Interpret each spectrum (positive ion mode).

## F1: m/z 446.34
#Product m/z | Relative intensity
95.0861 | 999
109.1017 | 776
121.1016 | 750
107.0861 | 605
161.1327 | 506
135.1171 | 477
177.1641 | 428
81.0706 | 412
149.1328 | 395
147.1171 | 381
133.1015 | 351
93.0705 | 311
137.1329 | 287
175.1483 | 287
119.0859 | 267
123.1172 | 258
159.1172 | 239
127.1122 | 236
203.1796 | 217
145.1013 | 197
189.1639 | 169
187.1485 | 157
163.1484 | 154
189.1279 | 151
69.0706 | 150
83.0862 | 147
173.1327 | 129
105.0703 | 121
Fragments with one fitting formula: 137.1329 C10H17+, 127.1122 C8H15O+, 119.0859 C9H11+, 109.1017 C8H13+, 107.0861 C8H11+, 105.0703 C8H9+, 95.0861 C7H11+, 93.0705 C7H9+, 83.0862 C6H11+, 81.0706 C6H9+, 69.0706 C5H9+. No confident formula. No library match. RT = 4.9 min

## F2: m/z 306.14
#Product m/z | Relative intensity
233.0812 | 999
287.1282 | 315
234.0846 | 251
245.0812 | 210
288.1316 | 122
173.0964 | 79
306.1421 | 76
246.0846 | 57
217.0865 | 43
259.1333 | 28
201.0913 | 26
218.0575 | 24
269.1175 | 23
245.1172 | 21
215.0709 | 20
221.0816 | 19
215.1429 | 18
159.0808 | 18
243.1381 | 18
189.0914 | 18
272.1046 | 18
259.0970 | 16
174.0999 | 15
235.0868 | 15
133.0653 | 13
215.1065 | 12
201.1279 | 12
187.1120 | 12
Tentative composition C17H21O5+. What was isolated is the M+1 isotope of that ion. RT = 4.9 min

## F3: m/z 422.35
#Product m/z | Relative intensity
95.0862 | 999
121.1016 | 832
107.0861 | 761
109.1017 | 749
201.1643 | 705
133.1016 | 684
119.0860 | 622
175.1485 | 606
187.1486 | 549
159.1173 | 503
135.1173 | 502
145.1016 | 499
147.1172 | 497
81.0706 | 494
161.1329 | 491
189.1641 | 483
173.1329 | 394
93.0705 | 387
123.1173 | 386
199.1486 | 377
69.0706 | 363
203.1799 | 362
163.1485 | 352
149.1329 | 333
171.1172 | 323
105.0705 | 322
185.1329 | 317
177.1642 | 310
Fragments with one fitting formula: 171.1172 C13H15+, 119.0860 C9H11+, 109.1017 C8H13+, 107.0861 C8H11+, 105.0705 C8H9+, 95.0862 C7H11+, 93.0705 C7H9+, 81.0706 C6H9+, 69.0706 C5H9+. No confident formula. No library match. RT = 4.9 min

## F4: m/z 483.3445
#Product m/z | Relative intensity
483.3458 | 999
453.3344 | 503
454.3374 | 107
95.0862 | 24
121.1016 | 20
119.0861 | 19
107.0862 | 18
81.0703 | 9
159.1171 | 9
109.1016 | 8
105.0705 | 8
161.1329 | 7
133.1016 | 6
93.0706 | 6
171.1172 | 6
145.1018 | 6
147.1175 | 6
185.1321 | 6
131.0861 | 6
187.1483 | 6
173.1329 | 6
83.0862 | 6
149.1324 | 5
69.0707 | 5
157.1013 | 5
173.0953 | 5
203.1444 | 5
No confident formula. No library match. RT = 4.9 min

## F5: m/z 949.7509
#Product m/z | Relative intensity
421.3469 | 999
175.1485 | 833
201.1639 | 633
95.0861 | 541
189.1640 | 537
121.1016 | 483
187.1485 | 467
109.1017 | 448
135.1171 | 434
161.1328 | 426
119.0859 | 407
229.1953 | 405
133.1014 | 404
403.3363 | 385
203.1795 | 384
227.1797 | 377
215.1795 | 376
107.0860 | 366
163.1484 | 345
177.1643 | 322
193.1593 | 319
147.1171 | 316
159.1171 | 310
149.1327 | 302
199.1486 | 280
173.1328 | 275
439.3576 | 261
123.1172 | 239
Fragments with one fitting formula: 119.0859 C9H11+, 109.1017 C8H13+, 107.0860 C8H11+, 95.0861 C7H11+. No confident formula. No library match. RT = 4.9 min

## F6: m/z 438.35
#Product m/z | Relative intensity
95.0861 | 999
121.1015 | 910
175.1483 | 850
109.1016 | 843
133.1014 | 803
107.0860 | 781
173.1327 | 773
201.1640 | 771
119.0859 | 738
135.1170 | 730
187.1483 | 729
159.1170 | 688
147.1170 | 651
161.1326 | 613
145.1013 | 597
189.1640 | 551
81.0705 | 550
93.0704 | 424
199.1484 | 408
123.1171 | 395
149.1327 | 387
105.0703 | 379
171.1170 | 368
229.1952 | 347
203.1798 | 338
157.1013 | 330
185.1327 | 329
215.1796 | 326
Fragments with one fitting formula: 171.1170 C13H15+, 157.1013 C12H13+, 119.0859 C9H11+, 109.1016 C8H13+, 107.0860 C8H11+, 105.0703 C8H9+, 95.0861 C7H11+, 93.0704 C7H9+, 81.0705 C6H9+. No confident formula. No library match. RT = 4.9 min

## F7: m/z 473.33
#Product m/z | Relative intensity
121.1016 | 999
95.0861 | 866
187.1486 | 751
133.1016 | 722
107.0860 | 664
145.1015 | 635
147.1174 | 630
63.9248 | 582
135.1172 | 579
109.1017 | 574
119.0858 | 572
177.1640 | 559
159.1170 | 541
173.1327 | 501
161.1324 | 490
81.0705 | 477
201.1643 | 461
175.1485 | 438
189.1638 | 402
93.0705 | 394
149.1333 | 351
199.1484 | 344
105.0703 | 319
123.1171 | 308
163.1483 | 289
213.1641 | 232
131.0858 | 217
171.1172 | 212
Fragments with one fitting formula: 171.1172 C13H15+, 131.0858 C10H11+, 119.0858 C9H11+, 109.1017 C8H13+, 107.0860 C8H11+, 105.0703 C8H9+, 95.0861 C7H11+, 93.0705 C7H9+, 81.0705 C6H9+. No confident formula. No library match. RT = 5.0 min

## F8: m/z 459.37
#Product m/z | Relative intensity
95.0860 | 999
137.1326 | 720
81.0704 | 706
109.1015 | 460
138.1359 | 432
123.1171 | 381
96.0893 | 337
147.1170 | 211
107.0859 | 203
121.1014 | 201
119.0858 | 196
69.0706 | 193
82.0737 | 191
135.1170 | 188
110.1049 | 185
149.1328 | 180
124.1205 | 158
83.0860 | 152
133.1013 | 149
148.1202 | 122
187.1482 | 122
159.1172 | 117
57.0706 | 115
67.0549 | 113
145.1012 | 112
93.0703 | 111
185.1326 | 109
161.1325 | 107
Fragments with one fitting formula: 137.1326 C10H17+, 119.0858 C9H11+, 109.1015 C8H13+, 107.0859 C8H11+, 95.0860 C7H11+, 93.0703 C7H9+, 83.0860 C6H11+, 81.0704 C6H9+, 69.0706 C5H9+, 67.0549 C5H7+, 57.0706 C4H9+. No confident formula. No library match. RT = 5.0 min

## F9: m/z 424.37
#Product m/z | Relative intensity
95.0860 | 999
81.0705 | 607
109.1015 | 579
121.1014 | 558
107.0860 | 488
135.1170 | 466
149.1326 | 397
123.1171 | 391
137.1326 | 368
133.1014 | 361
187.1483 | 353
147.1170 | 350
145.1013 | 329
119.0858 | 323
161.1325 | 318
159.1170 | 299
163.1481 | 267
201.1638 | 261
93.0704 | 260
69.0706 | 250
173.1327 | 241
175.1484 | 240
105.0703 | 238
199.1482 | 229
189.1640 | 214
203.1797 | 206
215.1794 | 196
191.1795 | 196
Fragments with one fitting formula: 137.1326 C10H17+, 119.0858 C9H11+, 109.1015 C8H13+, 107.0860 C8H11+, 105.0703 C8H9+, 95.0860 C7H11+, 93.0704 C7H9+, 81.0705 C6H9+, 69.0706 C5H9+. No confident formula. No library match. RT = 5.1 min

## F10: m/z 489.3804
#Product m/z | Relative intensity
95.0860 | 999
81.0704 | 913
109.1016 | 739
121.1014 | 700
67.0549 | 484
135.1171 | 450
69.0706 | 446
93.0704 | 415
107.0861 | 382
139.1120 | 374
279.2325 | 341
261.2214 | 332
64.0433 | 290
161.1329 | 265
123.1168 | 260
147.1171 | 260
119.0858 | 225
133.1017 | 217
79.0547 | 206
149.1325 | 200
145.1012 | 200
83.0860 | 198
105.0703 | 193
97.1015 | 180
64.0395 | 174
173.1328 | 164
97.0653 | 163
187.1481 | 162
Fragments with one fitting formula: 119.0858 C9H11+, 109.1016 C8H13+, 107.0861 C8H11+, 105.0703 C8H9+, 97.1015 C7H13+, 97.0653 C6H9O+, 95.0860 C7H11+, 93.0704 C7H9+, 83.0860 C6H11+, 81.0704 C6H9+, 79.0547 C6H7+, 69.0706 C5H9+, 67.0549 C5H7+. No confident formula. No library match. RT = 5.1 min

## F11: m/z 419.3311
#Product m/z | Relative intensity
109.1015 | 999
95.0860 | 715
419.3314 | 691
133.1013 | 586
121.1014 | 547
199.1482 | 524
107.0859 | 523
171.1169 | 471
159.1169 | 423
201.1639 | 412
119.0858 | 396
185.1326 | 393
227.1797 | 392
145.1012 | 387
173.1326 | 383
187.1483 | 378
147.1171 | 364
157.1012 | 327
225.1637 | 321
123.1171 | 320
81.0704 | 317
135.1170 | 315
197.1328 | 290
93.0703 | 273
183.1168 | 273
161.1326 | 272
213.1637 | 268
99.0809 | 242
Fragments with one fitting formula: 171.1169 C13H15+, 157.1012 C12H13+, 119.0858 C9H11+, 109.1015 C8H13+, 107.0859 C8H11+, 99.0809 C6H11O+, 95.0860 C7H11+, 93.0703 C7H9+, 81.0704 C6H9+. No confident formula. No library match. RT = 5.1 min

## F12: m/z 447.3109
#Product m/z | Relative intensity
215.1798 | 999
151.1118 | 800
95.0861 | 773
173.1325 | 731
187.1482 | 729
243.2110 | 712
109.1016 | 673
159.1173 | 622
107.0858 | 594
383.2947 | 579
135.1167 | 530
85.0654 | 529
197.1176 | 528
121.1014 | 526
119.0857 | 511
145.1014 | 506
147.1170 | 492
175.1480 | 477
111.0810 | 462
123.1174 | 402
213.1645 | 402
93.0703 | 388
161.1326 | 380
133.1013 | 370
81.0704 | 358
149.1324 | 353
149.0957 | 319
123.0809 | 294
Fragments with one fitting formula: 123.0809 C8H11O+, 119.0857 C9H11+, 111.0810 C7H11O+, 109.1016 C8H13+, 107.0858 C8H11+, 95.0861 C7H11+, 93.0703 C7H9+, 85.0654 C5H9O+, 81.0704 C6H9+. No confident formula. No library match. RT = 5.2 min

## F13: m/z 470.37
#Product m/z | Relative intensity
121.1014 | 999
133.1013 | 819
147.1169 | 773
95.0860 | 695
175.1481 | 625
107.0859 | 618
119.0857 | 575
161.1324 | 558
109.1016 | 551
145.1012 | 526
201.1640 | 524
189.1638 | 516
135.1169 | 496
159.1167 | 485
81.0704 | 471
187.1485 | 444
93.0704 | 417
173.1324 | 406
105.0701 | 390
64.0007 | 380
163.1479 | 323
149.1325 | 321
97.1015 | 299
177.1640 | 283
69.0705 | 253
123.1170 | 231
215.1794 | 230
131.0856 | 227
Tentative composition C31H49O3+. What was isolated is the M+1 isotope of that ion. RT = 5.3 min

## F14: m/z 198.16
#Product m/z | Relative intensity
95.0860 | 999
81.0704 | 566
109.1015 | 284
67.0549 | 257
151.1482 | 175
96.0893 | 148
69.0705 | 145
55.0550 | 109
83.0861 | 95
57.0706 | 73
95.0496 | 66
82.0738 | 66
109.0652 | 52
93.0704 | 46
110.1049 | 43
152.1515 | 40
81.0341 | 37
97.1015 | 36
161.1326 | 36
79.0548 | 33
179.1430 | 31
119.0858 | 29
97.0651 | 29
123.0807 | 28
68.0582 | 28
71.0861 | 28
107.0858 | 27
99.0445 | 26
Fragments with one fitting formula: 151.1482 C11H19+, 109.1015 C8H13+, 109.0652 C7H9O+, 95.0860 C7H11+, 95.0496 C6H7O+, 83.0861 C6H11+, 81.0704 C6H9+, 69.0705 C5H9+, 67.0549 C5H7+, 57.0706 C4H9+, 55.0550 C4H7+. No confident formula. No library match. RT = 5.3 min

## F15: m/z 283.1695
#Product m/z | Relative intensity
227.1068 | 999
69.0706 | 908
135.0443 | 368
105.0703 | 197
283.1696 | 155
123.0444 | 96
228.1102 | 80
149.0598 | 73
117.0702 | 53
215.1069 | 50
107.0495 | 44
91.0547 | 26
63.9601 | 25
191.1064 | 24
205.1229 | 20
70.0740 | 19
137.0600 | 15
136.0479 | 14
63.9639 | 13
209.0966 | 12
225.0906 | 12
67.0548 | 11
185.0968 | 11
Fragments with one fitting formula: 123.0444 C7H7O2+, 117.0702 C9H9+, 105.0703 C8H9+, 69.0706 C5H9+. No confident formula. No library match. RT = 5.3 min

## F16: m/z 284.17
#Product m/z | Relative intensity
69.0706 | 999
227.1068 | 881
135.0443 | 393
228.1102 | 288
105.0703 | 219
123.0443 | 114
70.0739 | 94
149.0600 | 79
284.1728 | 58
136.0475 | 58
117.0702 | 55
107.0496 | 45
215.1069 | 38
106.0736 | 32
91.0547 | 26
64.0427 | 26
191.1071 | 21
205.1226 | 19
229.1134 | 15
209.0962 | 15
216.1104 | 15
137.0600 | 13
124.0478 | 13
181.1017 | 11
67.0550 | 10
Fragments with one fitting formula: 123.0443 C7H7O2+, 105.0703 C8H9+, 69.0706 C5H9+. No confident formula. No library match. RT = 5.3 min

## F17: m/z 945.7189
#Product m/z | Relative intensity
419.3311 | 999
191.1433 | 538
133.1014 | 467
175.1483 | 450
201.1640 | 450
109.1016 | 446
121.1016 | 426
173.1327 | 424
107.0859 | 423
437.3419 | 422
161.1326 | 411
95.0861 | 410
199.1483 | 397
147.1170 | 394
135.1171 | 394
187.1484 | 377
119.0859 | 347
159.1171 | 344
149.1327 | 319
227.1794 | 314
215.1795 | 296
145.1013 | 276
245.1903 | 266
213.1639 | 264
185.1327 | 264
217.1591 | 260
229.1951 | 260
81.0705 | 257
Fragments with one fitting formula: 119.0859 C9H11+, 109.1016 C8H13+, 107.0859 C8H11+, 95.0861 C7H11+, 81.0705 C6H9+. No confident formula. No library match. RT = 5.4 min

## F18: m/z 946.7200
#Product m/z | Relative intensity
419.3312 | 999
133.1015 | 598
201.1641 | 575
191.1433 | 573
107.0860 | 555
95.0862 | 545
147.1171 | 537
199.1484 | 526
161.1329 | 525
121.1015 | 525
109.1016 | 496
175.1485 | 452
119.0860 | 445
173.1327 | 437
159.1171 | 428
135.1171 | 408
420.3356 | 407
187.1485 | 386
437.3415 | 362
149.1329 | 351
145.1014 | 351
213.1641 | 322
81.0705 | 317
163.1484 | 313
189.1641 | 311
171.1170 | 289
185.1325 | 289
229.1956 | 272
Fragments with one fitting formula: 171.1170 C13H15+, 119.0860 C9H11+, 109.1016 C8H13+, 107.0860 C8H11+, 95.0862 C7H11+, 81.0705 C6H9+. No confident formula. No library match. RT = 5.4 min

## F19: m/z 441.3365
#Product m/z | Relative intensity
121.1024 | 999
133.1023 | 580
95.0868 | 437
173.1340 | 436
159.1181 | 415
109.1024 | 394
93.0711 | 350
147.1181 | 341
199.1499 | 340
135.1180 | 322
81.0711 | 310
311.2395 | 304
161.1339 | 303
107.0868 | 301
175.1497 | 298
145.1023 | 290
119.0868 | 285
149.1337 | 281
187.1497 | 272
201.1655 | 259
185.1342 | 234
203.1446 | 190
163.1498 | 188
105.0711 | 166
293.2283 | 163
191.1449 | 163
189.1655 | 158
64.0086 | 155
No confident formula. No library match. RT = 5.4 min

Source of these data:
Species: Euphorbiaceae
MS platform: Q-Exactive Plus
Preparation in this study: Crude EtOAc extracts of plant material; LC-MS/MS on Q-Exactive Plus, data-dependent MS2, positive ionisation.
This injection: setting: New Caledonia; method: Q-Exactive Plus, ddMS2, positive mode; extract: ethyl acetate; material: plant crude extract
Project: New Caledonian Euphorbiaceae part2
